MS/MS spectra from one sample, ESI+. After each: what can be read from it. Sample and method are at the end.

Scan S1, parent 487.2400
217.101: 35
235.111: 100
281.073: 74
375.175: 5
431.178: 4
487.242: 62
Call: Candidate ion formulas, none certain: C31H32N2NaO2+, score 0.15. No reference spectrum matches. Elutes at 1592 s.

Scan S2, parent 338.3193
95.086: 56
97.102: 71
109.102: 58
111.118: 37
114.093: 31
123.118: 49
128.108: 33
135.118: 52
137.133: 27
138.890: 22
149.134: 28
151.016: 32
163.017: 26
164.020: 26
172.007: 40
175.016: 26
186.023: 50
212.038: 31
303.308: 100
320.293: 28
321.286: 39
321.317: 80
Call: Fragments with one fitting formula: 137.133 C10H17+, 135.118 C10H15+, 128.108 C7H14NO+, 123.118 C9H15+, 114.093 C6H12NO+, 111.118 C8H15+, 109.102 C8H13+, 97.102 C7H13+, 95.086 C7H11+. No confident formula. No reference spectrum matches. Elutes at 1599 s.

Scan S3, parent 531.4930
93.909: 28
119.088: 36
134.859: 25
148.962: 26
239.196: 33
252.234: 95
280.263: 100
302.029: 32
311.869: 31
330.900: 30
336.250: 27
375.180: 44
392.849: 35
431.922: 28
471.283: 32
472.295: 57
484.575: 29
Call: Tentative composition C34H63N2O2+. A better scan would help confirm this. Elutes at 1612 s.

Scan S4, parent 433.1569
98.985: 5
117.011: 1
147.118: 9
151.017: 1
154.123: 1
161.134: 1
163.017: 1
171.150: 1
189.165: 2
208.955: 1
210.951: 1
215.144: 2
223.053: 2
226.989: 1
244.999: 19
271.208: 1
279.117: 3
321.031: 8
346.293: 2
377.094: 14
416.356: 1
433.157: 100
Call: Precursor loses C4H8 to 377.094. Fragments with one fitting formula: 171.150 C9H19N2O+, 161.134 C12H17+, 147.118 C11H15+. No confident formula. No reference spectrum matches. Elutes at 1626 s.

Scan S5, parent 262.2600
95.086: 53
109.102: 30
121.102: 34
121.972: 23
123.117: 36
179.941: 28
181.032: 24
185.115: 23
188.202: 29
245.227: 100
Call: No confident formula. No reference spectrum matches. Elutes at 1628 s.

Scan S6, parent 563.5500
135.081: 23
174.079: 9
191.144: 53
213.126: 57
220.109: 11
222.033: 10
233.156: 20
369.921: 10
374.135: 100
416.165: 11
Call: Fragments with one fitting formula: 174.079 C8H8N5+, 135.081 C9H11O+. No confident formula. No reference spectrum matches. Elutes at 1651 s.

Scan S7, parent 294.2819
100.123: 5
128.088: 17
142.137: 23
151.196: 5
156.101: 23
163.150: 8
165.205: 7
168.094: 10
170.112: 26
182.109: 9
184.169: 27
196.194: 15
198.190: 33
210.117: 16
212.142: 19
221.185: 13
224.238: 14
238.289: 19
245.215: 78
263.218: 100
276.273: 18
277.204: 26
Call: Tentative composition C19H36NO+. Some main peaks are unassigned, so the spectrum may be mixed. Elutes at 1666 s.

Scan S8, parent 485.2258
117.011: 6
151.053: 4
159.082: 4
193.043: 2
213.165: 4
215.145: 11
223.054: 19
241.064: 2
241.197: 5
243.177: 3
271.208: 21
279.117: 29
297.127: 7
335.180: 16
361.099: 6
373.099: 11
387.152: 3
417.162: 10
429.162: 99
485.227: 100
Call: Precursor loses C4H8 to 429.162. Candidate ion formulas, none certain: C24H39O6P2+, score 0.37. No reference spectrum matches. Elutes at 1678 s.

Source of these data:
Species: Mus musculus
Mass spectrometer: LTQ Orbitrap Velos
Preparation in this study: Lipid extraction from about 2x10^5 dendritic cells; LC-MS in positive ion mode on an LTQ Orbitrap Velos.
Method: lipidomics, positive mode, LTQ Orbitrap Velos
Treatment: mock inoculum
Time: 12 h
Material: dendritic cells
Dataset: Mouse dendritic cell lipidome response to wild-type West Nile virus (WNV-NY)
